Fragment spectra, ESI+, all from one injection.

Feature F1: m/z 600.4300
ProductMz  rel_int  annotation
75.0443  1
87.0442  15  C4H7O2+
89.0596  5  C4H9O2+
97.0649  2
99.0805  2
101.0599  100  C5H9O2+
103.0755  2
113.0595  1
115.0757  5  C6H11O2+
117.0542  1
117.0910  7  C6H13O2+
123.0920  2
133.0862  2
159.1014  3
161.1176  2
173.1175  2
175.1326  1
177.1113  2
212.9408  1
231.1586  1
293.1864  1
325.6854  1
347.3813  1
447.3509  2
Assignment: Best ion formula, uncertain: C29H62NO11+. Confidence 0.68. RT 590 s.
Chance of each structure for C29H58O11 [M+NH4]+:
- CC(=O)OCC(C)OCC(C)OCC(C)OCC(C)OCC(C)OCC(C)OCC(C)OCC(C)OCC(C)O (in silico): 9%
- CCC(=O)OCCOCC(C)OCC(C)OCC(C)OCC(C)OCC(C)OCC(C)OCC(C)OCC(C)O (in silico): 4%
- none of these: 87%

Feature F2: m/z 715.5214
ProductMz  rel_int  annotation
87.0442  6  C4H7O2+
97.0651  6  C6H9O+
99.0806  8  C6H11O+
101.0599  2
101.0962  3
103.0756  2
107.0696  1
115.0756  19  C6H11O2+
117.0912  100  C6H13O2+
175.1332  30  C9H19O3+
233.1748  7  C12H25O4+
415.9709  1
447.3466  11
448.3539  2
511.4340  2
Assignment: Tentatively PPG (12), CC(O)COC(C)COC(C)COC(C)COC(C)COC(C)COC(C)COC(C)COC(C)COC(C)COC(C)COC(C)CO (C36H74O13, [M+H]+). Likely class: Organooxygen compounds. Confidence 0.69. RT 592 s.
Chance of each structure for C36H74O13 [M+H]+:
- PPG (12), CC(O)COC(C)COC(C)COC(C)COC(C)COC(C)COC(C)COC(C)COC(C)COC(C)COC(C)COC(C)CO: 69%
- none of these: 31%

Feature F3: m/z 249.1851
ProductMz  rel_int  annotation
81.0700  6  C6H9+ (loss of C10H16O2)
93.0699  2  C7H9+ (loss of C9H16O2)
95.0855  9  C7H11+ (loss of C9H14O2)
105.0700  3  C8H9+ (loss of C8H16O2)
107.0858  8  C8H11+ (loss of C8H14O2)
109.1014  10  C8H13+ (loss of C8H12O2)
119.0859  8  C9H11+ (loss of C7H14O2)
121.1013  11  C9H13+ (loss of C7H12O2)
122.0724  11  C8H10O+•
123.0802  7  C8H11O+ (loss of C8H14O)
123.1169  2  C9H15+ (loss of C7H10O2)
131.0854  4  C10H11+ (loss of C6H14O2)
133.1015  14  C10H13+ (loss of C6H12O2)
135.1166  5  C10H15+ (loss of C6H10O2)
147.1170  11  C11H15+ (loss of C5H10O2)
161.1332  10  C12H17+ (loss of C4H8O2)
163.1485  12  C12H19+ (loss of C4H6O2)
165.1274  5  C11H17O+ (loss of C5H8O)
171.1171  9  C13H15+ (loss of C3H10O2)
173.1327  10  C13H17+ (loss of C3H8O2)
175.1116  6  C12H15O+ (loss of C4H10O)
175.1479  2  C13H19+ (loss of C3H6O2)
177.1640  8  C13H21+ (loss of C3H4O2)
185.1320  4  C14H17+ (loss of C2H8O2)
189.1284  7  C13H17O+ (loss of C3H8O)
189.1639  13  C14H21+ (loss of C2H4O2)
195.1174  2
203.1427  2  C14H19O+ (loss of C2H6O)
203.1799  14  C15H23+ (loss of CH2O2)
207.1741  8  C14H23O+ (loss of C2H2O)
213.1641  31  C16H21+ (loss of 2 H2O)
221.1334  11
221.1908  10  C15H25O+ (loss of CO)
231.1387  37
231.1743  23  C16H23O+ (loss of H2O)
249.1848  100  C16H25O2+ (precursor)
Assignment: Ion C16H25O2+, likely [M+H]+ of C16H24O2; structure open. Confidence 0.74. RT 595 s.

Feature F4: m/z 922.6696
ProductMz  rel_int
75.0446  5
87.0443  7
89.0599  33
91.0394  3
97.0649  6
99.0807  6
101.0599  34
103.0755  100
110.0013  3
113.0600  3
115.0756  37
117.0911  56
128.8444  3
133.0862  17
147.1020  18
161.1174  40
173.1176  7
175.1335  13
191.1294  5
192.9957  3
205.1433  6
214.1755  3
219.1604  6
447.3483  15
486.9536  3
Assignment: Low-mass fragments fit 173.1176 C9H17O3+, 161.1174 C8H17O3+, 147.1020 C7H15O3+, 133.0862 C6H13O3+, 117.0911 C6H13O2+, 115.0756 C6H11O2+, 103.0755 C5H11O2+, 101.0599 C5H9O2+, 99.0807 C6H11O+, 97.0649 C6H9O+, 89.0599 C4H9O2+, 87.0443 C4H7O2+. Possible markers: 133.0862 (polyethylene glycol unit), 89.0599 (polyethylene glycol unit). RT 596 s.

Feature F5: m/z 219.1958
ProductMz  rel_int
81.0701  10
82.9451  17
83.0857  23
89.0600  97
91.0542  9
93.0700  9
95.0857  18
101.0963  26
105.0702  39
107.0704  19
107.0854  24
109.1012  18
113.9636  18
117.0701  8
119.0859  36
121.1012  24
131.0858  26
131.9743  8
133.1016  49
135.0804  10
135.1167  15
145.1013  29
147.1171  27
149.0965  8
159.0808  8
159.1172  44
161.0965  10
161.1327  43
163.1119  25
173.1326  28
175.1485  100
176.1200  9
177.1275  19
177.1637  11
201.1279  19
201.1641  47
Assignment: Ion C12H27O3+, likely [M+H]+ of C12H26O3; structure open. RT 597 s.

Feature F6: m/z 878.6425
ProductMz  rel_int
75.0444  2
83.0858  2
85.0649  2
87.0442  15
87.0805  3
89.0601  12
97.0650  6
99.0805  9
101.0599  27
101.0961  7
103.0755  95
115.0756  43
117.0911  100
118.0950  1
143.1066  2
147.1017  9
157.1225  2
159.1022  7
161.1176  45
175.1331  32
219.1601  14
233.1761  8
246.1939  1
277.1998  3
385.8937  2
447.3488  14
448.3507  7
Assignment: Low-mass fragments fit 161.1176 C8H17O3+, 159.1022 C8H15O3+, 147.1017 C7H15O3+, 117.0911 C6H13O2+, 115.0756 C6H11O2+, 103.0755 C5H11O2+, 101.0961 C6H13O+, 101.0599 C5H9O2+, 99.0805 C6H11O+, 97.0650 C6H9O+, 89.0601 C4H9O2+, 87.0442 C4H7O2+. RT 598 s.

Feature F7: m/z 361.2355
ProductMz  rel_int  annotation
91.0544  1  C7H7+
93.0702  1  C7H9+
95.0857  1  C7H11+
109.1012  1  C8H13+
119.0856  1  C9H11+
121.1017  3  C9H13+
123.0418  1  C5H8NaO2+
123.0805  1  C8H11O+
133.0655  1  C9H9O+
135.0803  1  C9H11O+
137.0961  1  C9H13O+
161.0959  1  C11H13O+
165.0892  1  C8H14NaO2+ (loss of C12H20O2)
177.0900  1
191.1426  1  C13H19O+ (loss of C7H15NaO3)
193.0835  4  C9H14NaO3+ (loss of C11H20O)
210.9716  1
223.1294  1
303.1937  4  C17H28NaO3+ (loss of C3H6O)
322.1853  1
343.2274  2
344.3533  1
361.2361  100  C20H34NaO4+ (precursor)
Assignment: Best ion formula, uncertain: C20H34NaO4+. Confidence 0.81. RT 600 s.

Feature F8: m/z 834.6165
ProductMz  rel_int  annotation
75.0444  1
81.0699  2
87.0442  8  C4H7O2+
87.0805  2
89.0598  1
97.0651  2
99.0807  8  C6H11O+
101.0598  16  C5H9O2+
101.0962  7  C6H13O+
102.0548  2
103.0755  85  C5H11O2+
115.0756  31  C6H11O2+
117.0912  100  C6H13O2+
131.0701  2
141.0671  1
143.1067  2
147.1022  1
156.9833  1
159.1017  2
159.1379  2
161.1176  34  C8H17O3+
173.1181  2
175.1332  35  C9H19O3+
176.1366  2
219.1596  17  C11H23O4+
233.1752  12  C12H25O4+
277.2014  2
291.2177  2
447.3463  13  C28H47O4+
448.3540  5
586.9106  1
Assignment: Best ion formula, uncertain: C41H88NO15+. Confidence 0.54. RT 603 s.
Chance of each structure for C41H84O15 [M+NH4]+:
- CCOCC(O)COC(C)COC(C)COC(C)COC(C)COC(C)COC(C)COC(C)COC(C)COC(C)COC(C)COC(C)COC(C)CO: 9%
- CC(O)COC(C)COC(C)COC(C)COC(C)COC(C)COC(C)COC(C)COC(C)COC(C)COC(C)COC(C)COC(C)COCCO (in silico): 9%
- none of these: 82%

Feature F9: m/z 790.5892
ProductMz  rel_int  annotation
87.0443  4
89.0600  3
97.0648  2
99.0804  7  C6H11O+
101.0598  2
101.0963  5  C6H13O+
103.0754  1
115.0757  20  C6H11O2+
117.0912  100  C6H13O2+
131.0702  2
157.1229  1
159.1385  1
173.1185  1
175.1331  37  C9H19O3+
233.1753  12  C12H25O4+
291.2162  2
447.3478  9
448.3503  1
452.4060  1
663.1404  1
Assignment: Likely CC(O)COC(C)COC(C)COC(C)COC(C)COC(C)COC(C)COC(C)COC(C)COC(C)COC(C)COC(C)COC(C)CO (C39H80O14, [M+NH4]+). Likely class: Organooxygen compounds. Confidence 0.76. RT 606 s.
Chance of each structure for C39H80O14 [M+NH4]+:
- CC(O)COC(C)COC(C)COC(C)COC(C)COC(C)COC(C)COC(C)COC(C)COC(C)COC(C)COC(C)COC(C)CO: 76%
- none of these: 24%

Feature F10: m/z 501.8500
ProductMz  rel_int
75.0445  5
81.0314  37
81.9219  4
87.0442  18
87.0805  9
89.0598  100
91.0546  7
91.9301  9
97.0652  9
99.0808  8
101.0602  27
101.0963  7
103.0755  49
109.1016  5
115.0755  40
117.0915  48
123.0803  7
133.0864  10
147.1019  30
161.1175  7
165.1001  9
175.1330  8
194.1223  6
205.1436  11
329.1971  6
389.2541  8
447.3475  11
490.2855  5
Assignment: Low-mass fragments fit 161.1175 C8H17O3+, 147.1019 C7H15O3+, 133.0864 C6H13O3+, 123.0803 C8H11O+, 117.0915 C6H13O2+, 115.0755 C6H11O2+, 109.1016 C8H13+, 103.0755 C5H11O2+, 101.0963 C6H13O+, 101.0602 C5H9O2+, 99.0808 C6H11O+, 97.0652 C6H9O+, 91.0546 C7H7+, 89.0598 C4H9O2+, 87.0805 C5H11O+, 87.0442 C4H7O2+, 75.0445 C3H7O2+. Possible markers: 89.0598 (polyethylene glycol unit). RT 612 s.

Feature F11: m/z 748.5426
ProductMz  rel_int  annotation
83.0858  2
85.1014  19  C6H13+
87.0442  14  C4H7O2+
89.0599  100  C4H9O2+
99.1168  2
107.0705  3
117.0912  7  C6H13O2+
131.0707  5  C6H11O3+
133.0861  55  C6H13O3+
141.1644  4  C10H21+
161.1177  2
175.0965  2
177.1125  17  C8H17O4+
221.1387  3
273.2421  1
283.1758  2
447.3482  4
731.5176  2
748.5485  2  C36H78NO14+ (precursor)
Assignment: Tentatively CCCCCCCCCCOCCOCCOCCOCCOCCOCCOCCOCCOCCOCCOCCOCCOCCO or a related isomer (C36H74O14, [M+NH4]+). Likely class: Organooxygen compounds. Confidence 0.59. RT 613 s.
Chance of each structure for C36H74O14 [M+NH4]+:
- CCCCCCCCCCOCCOCCOCCOCCOCCOCCOCCOCCOCCOCCOCCOCCOCCO: 59%
- none of these: 41%

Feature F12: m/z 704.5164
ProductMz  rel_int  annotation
83.0858  1
85.1014  18  C6H13+
87.0443  12  C4H7O2+
89.0599  100  C4H9O2+
99.1171  2
107.0704  3
117.0912  9  C6H13O2+
131.0705  4  C6H11O3+
133.0861  59  C6H13O3+
141.1640  3
161.1176  1
175.0968  4
177.1125  18  C8H17O4+
221.1391  3
239.1497  1
273.2428  2
283.1740  1
447.3473  3
547.3392  1
664.4367  1
687.4929  1
704.5145  2  C34H74NO13+ (precursor)
Assignment: Tentatively CCCCCCCCCCOCCOCCOCCOCCOCCOCCOCCOCCOCCOCCOCCOCCO or a related isomer (C34H70O13, [M+NH4]+). Likely class: Organooxygen compounds. Confidence 0.54. RT 615 s.
Chance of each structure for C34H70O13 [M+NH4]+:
- CCCCCCCCCCOCCOCCOCCOCCOCCOCCOCCOCCOCCOCCOCCOCCO: 54%
- none of these: 46%

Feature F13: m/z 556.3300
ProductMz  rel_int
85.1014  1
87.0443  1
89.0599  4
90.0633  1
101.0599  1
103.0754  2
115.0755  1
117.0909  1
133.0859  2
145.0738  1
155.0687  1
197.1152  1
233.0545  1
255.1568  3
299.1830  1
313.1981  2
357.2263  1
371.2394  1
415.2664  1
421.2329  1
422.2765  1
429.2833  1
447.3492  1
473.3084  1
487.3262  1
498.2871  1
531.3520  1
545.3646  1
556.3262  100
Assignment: Low-mass fragments fit 133.0859 C6H13O3+, 117.0909 C6H13O2+, 115.0755 C6H11O2+, 103.0754 C5H11O2+, 101.0599 C5H9O2+, 89.0599 C4H9O2+, 87.0443 C4H7O2+, 85.1014 C6H13+. Possible markers: 133.0859 (polyethylene glycol unit), 89.0599 (polyethylene glycol unit). RT 617 s.

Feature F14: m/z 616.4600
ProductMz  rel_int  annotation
83.0858  2
85.1014  16  C6H13+
87.0441  8  C4H7O2+
89.0599  100  C4H9O2+
99.1169  2
101.0600  4
103.0754  7  C5H11O2+
107.0707  2
115.0756  5  C6H11O2+
117.0913  8  C6H13O2+
131.0705  5  C6H11O3+
133.0861  66  C6H13O3+
141.1639  2
161.1178  1
167.0818  1
177.1125  22  C8H17O4+
221.1380  4
239.1497  3
273.2422  2
283.1748  1
415.2543  1
447.3470  4
459.2821  7  C20H43O11+ (loss of C10H23N)
599.4385  4
616.4619  2  C30H66NO11+ (precursor)
Assignment: Tentatively CCCCCCCCCCOCCOCCOCCOCCOCCOCCOCCOCCOCCOCCO or a related isomer (C30H62O11, [M+NH4]+). Likely class: Organooxygen compounds. Confidence 0.60. RT 617 s.
Chance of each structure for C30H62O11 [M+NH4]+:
- CCCCCCCCCCOCCOCCOCCOCCOCCOCCOCCOCCOCCOCCO: 60%
- none of these: 40%

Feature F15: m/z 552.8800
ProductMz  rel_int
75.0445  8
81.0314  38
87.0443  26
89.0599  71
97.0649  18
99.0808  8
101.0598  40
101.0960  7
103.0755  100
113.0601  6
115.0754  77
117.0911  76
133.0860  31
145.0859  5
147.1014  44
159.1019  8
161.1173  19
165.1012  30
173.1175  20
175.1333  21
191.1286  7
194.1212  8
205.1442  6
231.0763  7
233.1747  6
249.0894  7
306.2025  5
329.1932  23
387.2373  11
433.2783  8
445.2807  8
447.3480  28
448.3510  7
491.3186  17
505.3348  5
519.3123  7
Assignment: Low-mass fragments fit 173.1175 C9H17O3+, 161.1173 C8H17O3+, 159.1019 C8H15O3+, 147.1014 C7H15O3+, 145.0859 C7H13O3+, 133.0860 C6H13O3+, 117.0911 C6H13O2+, 115.0754 C6H11O2+, 113.0601 C6H9O2+, 103.0755 C5H11O2+, 101.0960 C6H13O+, 101.0598 C5H9O2+, 99.0808 C6H11O+, 97.0649 C6H9O+, 89.0599 C4H9O2+, 87.0443 C4H7O2+, 75.0445 C3H7O2+. Possible markers: 133.0860 (polyethylene glycol unit), 89.0599 (polyethylene glycol unit). RT 618 s.

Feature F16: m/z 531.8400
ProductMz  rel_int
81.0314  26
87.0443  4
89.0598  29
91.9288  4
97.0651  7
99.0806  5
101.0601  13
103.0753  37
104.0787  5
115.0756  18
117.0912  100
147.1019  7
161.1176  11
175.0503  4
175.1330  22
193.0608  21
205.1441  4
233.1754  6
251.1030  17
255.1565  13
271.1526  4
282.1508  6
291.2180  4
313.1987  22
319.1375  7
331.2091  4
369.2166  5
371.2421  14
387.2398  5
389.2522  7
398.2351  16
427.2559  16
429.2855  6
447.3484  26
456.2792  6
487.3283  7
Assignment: Low-mass fragments fit 161.1176 C8H17O3+, 147.1019 C7H15O3+, 117.0912 C6H13O2+, 115.0756 C6H11O2+, 103.0753 C5H11O2+, 101.0601 C5H9O2+, 99.0806 C6H11O+, 97.0651 C6H9O+, 89.0598 C4H9O2+. Possible markers: 89.0598 (polyethylene glycol unit). RT 620 s.

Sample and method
Sample origin: Pseudo-nitzschia subpacifica
Acquired on: Q-Exactive
This injection: extract: filtered (DOM); material: culture dissolved organic matter
Dataset: Pseudonitzschia Metabolomes
